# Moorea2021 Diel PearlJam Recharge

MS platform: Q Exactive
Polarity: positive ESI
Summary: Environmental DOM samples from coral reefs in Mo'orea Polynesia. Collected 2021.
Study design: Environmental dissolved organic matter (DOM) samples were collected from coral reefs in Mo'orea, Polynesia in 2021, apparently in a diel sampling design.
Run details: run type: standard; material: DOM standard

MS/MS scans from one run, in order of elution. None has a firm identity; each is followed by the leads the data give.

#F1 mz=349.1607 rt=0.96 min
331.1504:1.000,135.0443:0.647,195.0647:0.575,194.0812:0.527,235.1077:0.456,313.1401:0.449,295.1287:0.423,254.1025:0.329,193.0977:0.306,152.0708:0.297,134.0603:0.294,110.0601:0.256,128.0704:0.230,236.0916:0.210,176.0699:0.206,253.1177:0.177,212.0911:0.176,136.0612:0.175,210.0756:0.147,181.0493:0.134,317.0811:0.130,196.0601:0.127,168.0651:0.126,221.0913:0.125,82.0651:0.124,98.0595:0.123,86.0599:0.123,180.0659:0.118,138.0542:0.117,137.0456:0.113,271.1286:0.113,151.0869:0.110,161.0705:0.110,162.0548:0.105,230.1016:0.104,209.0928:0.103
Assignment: C14H25N2O8+; most likely C14H24N2O8 as [M+H]+. No structure assigned.
Peak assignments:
82.0651: C5H8N+
86.0599: C4H8NO+
98.0595: C5H8NO+
110.0601: C6H8NO+
128.0704: C6H10NO2+
134.0603: C8H8NO+
135.0443: C8H7O2+
136.0612: C4H10NO4+
138.0542: C7H8NO2+
151.0869: C8H11N2O+ loss of C6H14O7
152.0708: C8H10NO2+ loss of C6H15NO6
161.0705: C9H9N2O+ loss of C5H16O7
162.0548: C9H8NO2+ loss of C5H17NO6
168.0651: C8H10NO3+ loss of C6H15NO5
176.0699: C10H10NO2+ loss of C4H15NO6
180.0659: C9H10NO3+ loss of C5H15NO5
181.0493: C9H9O4+ loss of C5H16N2O4
212.0911: C10H14NO4+ loss of C4H11NO4
221.0913: C11H13N2O3+ loss of C3H12O5
230.1016: C10H16NO5+ loss of C4H9NO3
235.1077: C12H15N2O3+ loss of C2H10O5
236.0916: C12H14NO4+ loss of C2H11NO4
253.1177: C12H17N2O4+ loss of C2H8O4
254.1025: C12H16NO5+ loss of C2H9NO3
271.1286: C12H19N2O5+ loss of C2H6O3
295.1287: C14H19N2O5+ loss of 3 H2O
313.1401: C14H21N2O6+ loss of 2 H2O
331.1504: C14H23N2O7+ loss of H2O

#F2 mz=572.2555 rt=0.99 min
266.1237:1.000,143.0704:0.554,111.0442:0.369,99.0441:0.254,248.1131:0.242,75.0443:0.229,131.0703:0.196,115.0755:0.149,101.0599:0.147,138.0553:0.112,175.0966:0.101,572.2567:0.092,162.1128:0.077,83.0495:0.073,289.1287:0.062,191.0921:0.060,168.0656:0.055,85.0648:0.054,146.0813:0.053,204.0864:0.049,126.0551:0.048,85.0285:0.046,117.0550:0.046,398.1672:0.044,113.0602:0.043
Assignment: Ion formula probably C23H42NO15+.
Peak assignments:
75.0443: C3H7O2+
83.0495: C5H7O+
85.0285: C4H5O2+
85.0648: C5H9O+
99.0441: C5H7O2+
101.0599: C5H9O2+
111.0442: C6H7O2+
113.0602: C6H9O2+
115.0755: C6H11O2+
117.0550: C5H9O3+
126.0551: C6H8NO2+
131.0703: C6H11O3+
138.0553: C7H8NO2+
143.0704: C7H11O3+
146.0813: C6H12NO3+
162.1128: C7H16NO3+
168.0656: C8H10NO3+
175.0966: C8H15O4+
191.0921: C8H15O5+
204.0864: C8H14NO5+
248.1131: C10H18NO6+
266.1237: C10H20NO7+
289.1287: C13H21O7+
572.2567: C23H42NO15+ precursor

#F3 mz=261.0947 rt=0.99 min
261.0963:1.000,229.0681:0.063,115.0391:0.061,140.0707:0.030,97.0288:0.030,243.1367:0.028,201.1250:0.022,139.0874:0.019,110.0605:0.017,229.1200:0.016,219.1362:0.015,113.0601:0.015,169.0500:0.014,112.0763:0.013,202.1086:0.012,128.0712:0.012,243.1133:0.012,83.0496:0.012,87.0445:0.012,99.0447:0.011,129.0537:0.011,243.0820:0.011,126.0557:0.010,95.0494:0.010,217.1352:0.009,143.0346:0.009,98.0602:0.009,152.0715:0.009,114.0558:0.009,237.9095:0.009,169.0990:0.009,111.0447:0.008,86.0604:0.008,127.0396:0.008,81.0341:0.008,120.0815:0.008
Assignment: Precursor loses CH4O to 229.0681. Small ions: 140.0707 C7H10NO2+, 110.0605 C6H8NO+, 98.0602 C5H8NO+, 97.0288 C5H5O2+, 95.0494 C6H7O+, 87.0445 C4H7O2+, 86.0604 C4H8NO+, 83.0496 C5H7O+. Formula: undetermined. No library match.

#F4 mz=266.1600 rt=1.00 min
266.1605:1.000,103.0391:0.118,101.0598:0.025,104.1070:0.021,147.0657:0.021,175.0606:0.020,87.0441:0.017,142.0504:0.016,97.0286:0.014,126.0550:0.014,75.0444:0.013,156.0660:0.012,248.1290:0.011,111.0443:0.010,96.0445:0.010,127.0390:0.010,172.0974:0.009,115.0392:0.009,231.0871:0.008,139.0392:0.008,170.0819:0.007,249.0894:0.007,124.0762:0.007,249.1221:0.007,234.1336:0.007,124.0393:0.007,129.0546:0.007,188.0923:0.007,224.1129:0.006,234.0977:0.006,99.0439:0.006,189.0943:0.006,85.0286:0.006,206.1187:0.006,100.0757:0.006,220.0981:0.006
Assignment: Ion formula probably C11H24NO6+.
Peak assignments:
75.0444: C3H7O2+ loss of C8H17NO4
85.0286: C4H5O2+ loss of C7H19NO4
87.0441: C4H7O2+ loss of C7H17NO4
96.0445: C5H6NO+ loss of C6H18O5
97.0286: C5H5O2+ loss of C6H19NO4
99.0439: C5H7O2+ loss of C6H17NO4
100.0757: C5H10NO+ loss of C6H14O5
101.0598: C5H9O2+ loss of C6H15NO4
103.0391: C4H7O3+ loss of C7H17NO3
104.1070: C5H14NO+ loss of C6H10O5
111.0443: C6H7O2+ loss of C5H17NO4
115.0392: C5H7O3+ loss of C6H17NO3
124.0393: C6H6NO2+ loss of C5H18O4
124.0762: C7H10NO+ loss of C4H14O5
126.0550: C6H8NO2+ loss of C5H16O4
127.0390: C6H7O3+ loss of C5H17NO3
129.0546: C6H9O3+ loss of C5H15NO3
139.0392: C7H7O3+ loss of C4H17NO3
142.0504: C6H8NO3+ loss of C5H16O3
147.0657: C6H11O4+ loss of C5H13NO2
170.0819: C8H12NO3+ loss of C3H12O3
172.0974: C8H14NO3+ loss of C3H10O3
188.0923: C8H14NO4+ loss of C3H10O2
224.1129: C8H18NO6+ loss of C3H6
234.1336: C10H20NO5+ loss of CH4O
266.1605: C11H24NO6+ precursor

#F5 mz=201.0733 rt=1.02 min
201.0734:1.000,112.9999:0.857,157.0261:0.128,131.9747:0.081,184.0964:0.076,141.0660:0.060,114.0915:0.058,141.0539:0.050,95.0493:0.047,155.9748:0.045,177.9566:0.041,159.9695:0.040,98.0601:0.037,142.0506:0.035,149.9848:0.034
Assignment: Ion formula probably C7H14NaO5+. This scan alone may not settle the call.
Peak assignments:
95.0493: C6H7O+ loss of CH7NaO4
141.0539: C7H9O3+ loss of H5NaO2
201.0734: C7H14NaO5+ precursor

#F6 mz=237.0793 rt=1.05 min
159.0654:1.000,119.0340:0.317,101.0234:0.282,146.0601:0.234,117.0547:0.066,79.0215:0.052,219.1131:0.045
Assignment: Formula candidates: C9H17O5S+, score 0.82. Top candidate: [M+H]+ of C9H16O5S. If C9H17O5S+: main product ions: 159.0654 C7H11O4+, 119.0340 C4H7O4+, 117.0547 C5H9O3+, 101.0234 C4H5O3+, 79.0215 C2H7OS+. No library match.

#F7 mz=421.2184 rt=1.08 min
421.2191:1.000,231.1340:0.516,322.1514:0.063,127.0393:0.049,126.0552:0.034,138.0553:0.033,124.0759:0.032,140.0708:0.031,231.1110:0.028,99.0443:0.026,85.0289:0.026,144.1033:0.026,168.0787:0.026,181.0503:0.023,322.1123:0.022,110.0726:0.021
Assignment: Small ions: 140.0708 C7H10NO2+, 138.0553 C7H8NO2+, 127.0393 C6H7O3+, 126.0552 C6H8NO2+, 124.0759 C7H10NO+, 99.0443 C5H7O2+. Formula: undetermined. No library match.

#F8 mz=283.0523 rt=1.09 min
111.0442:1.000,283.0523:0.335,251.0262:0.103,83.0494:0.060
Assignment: Precursor loses CH4O to 251.0262. Formula candidates: C17H12ClO2+, score 0.82. If C17H12ClO2+: peaks explained: 251.0262 C16H8ClO+, 111.0442 C6H7O2+, 83.0494 C5H7O+. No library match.

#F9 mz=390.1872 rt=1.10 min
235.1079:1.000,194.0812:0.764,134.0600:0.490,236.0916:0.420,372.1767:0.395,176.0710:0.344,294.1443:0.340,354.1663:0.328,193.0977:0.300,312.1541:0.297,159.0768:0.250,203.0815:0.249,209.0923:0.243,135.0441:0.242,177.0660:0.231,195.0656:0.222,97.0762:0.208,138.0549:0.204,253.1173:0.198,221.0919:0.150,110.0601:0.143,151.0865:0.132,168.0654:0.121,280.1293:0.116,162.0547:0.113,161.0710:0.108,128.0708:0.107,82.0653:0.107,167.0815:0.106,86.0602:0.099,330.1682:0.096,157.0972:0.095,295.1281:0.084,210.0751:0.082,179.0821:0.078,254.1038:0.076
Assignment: Precursor loses H2O to 372.1767, 2 H2O to 354.1663. Formula candidates: C16H28N3O8+, score 0.89. Top candidate: [M+H]+ of C16H27N3O8. If C16H28N3O8+: main product ions: 372.1767 C16H26N3O7+, 354.1663 C16H24N3O6+, 295.1281 C14H19N2O5+, 294.1443 C14H20N3O4+, 280.1293 C13H18N3O4+, 209.0923 C10H13N2O3+, 203.0815 C11H11N2O2+, 195.0656 C10H11O4+, 194.0812 C10H12NO3+, 193.0977 C10H13N2O2+, 179.0821 C9H11N2O2+, 177.0660 C9H9N2O2+, 176.0710 C10H10NO2+, 168.0654 C8H10NO3+, 167.0815 C8H11N2O2+, 162.0547 C9H8NO2+, 161.0710 C9H9N2O+, 159.0768 C6H11N2O3+, 157.0972 C7H13N2O2+, 151.0865 C8H11N2O+, 138.0549 C7H8NO2+, 135.0441 C8H7O2+, 134.0600 C8H8NO+, 128.0708 C6H10NO2+, 110.0601 C6H8NO+, 97.0762 C5H9N2+, 86.0602 C4H8NO+, 82.0653 C5H8N+. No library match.

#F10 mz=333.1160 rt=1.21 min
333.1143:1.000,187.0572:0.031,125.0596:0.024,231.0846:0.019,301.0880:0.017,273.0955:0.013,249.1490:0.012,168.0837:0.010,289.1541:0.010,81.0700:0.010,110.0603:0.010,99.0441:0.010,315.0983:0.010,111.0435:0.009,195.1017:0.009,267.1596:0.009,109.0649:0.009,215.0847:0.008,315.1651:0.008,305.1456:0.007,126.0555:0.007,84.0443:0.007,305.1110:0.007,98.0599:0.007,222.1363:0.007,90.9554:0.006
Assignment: Precursor loses C2H4O2 to 273.0955, C6H10O4 to 187.0572. Small ions: 126.0555 C6H8NO2+, 125.0596 C7H9O2+, 110.0603 C6H8NO+, 109.0649 C7H9O+, 99.0441 C5H7O2+, 98.0599 C5H8NO+, 84.0443 C4H6NO+, 81.0700 C6H9+. Formula: undetermined. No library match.

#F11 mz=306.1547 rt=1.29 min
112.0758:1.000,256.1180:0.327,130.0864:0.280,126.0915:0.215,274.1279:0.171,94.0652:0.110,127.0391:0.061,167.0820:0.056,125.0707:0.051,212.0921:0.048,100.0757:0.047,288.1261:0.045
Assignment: C13H24NO7+; most likely C13H23NO7 as [M+H]+. No structure assigned.
Peak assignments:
94.0652: C6H8N+
100.0757: C5H10NO+
112.0758: C6H10NO+ loss of C7H14O6
126.0915: C7H12NO+ loss of C6H12O6
127.0391: C6H7O3+ loss of C7H17NO4
130.0864: C6H12NO2+ loss of C7H12O5
212.0921: C10H14NO4+ loss of C3H10O3
256.1180: C12H18NO5+ loss of CH6O2
274.1279: C12H20NO6+ loss of CH4O

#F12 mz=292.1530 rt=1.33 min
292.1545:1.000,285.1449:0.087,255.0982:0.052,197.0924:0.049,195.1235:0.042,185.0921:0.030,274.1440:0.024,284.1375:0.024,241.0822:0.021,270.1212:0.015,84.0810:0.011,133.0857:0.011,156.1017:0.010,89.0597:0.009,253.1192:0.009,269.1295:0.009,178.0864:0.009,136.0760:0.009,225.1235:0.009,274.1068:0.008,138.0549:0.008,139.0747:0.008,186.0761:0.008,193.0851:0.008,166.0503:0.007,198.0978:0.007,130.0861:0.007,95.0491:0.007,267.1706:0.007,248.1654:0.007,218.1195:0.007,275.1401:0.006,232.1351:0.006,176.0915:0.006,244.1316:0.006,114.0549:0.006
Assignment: Small ions: 156.1017 C8H14NO2+, 138.0549 C7H8NO2+, 136.0760 C8H10NO+, 133.0857 C6H13O3+, 130.0861 C6H12NO2+, 114.0549 C5H8NO2+, 95.0491 C6H7O+, 89.0597 C4H9O2+, 84.0810 C5H10N+. Formula: undetermined. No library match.

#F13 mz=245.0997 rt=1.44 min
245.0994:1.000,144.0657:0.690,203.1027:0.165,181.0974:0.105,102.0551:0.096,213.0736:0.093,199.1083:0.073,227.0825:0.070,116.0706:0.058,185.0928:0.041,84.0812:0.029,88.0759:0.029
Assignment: Ion formula probably C9H18NaO6+. This spectrum alone may not be enough to confirm it.

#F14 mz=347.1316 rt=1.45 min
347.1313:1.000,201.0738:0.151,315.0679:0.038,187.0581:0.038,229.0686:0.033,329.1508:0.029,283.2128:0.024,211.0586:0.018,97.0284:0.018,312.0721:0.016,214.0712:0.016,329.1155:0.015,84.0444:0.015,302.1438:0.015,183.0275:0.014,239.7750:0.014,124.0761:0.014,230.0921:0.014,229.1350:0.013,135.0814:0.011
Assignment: C13H24NaO9+; most likely C13H24O9 as [M+Na]+. No structure assigned. Another ion of the same compound would help confirm this.
Peak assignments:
97.0284: C5H5O2+
135.0814: C9H11O+
183.0275: C6H8NaO5+ loss of C7H16O4
187.0581: C6H12NaO5+ loss of C7H12O4
201.0738: C7H14NaO5+ loss of C6H10O4
211.0586: C8H12NaO5+ loss of C5H12O4
229.0686: C8H14NaO6+ loss of C5H10O3
347.1313: C13H24NaO9+ precursor

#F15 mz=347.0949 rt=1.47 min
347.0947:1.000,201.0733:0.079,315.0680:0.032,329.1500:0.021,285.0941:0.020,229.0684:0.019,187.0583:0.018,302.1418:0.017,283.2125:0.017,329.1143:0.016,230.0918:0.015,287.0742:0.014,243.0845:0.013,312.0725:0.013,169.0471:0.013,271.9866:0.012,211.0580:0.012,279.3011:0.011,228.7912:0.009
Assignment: Ion formula probably C12H20NaO10+.
Peak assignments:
169.0471: C6H10NaO4+ loss of C6H10O6
187.0583: C6H12NaO5+ loss of C6H8O5
201.0733: C7H14NaO5+ loss of C5H6O5
211.0580: C8H12NaO5+ loss of C4H8O5
229.0684: C8H14NaO6+ loss of C4H6O4
243.0845: C9H16NaO6+ loss of C3H4O4
285.0941: C11H18NaO7+ loss of CH2O3
287.0742: C10H16NaO8+ loss of C2H4O2
315.0680: C11H16NaO9+ loss of CH4O
347.0947: C12H20NaO10+ precursor

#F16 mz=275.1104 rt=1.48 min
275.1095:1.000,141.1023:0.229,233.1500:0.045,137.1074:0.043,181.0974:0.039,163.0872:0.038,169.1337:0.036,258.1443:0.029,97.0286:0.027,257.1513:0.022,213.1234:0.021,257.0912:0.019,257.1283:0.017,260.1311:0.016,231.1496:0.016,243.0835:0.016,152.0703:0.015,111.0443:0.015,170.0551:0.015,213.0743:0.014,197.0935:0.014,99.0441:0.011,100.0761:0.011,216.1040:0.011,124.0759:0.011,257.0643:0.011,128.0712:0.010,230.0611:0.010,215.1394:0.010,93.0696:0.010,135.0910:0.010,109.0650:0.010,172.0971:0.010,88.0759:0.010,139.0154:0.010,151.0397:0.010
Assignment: Small ions: 152.0703 C8H10NO2+, 141.1023 C7H13N2O+, 137.1074 C8H13N2+, 111.0443 C6H7O2+, 97.0286 C5H5O2+. Formula: undetermined. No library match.
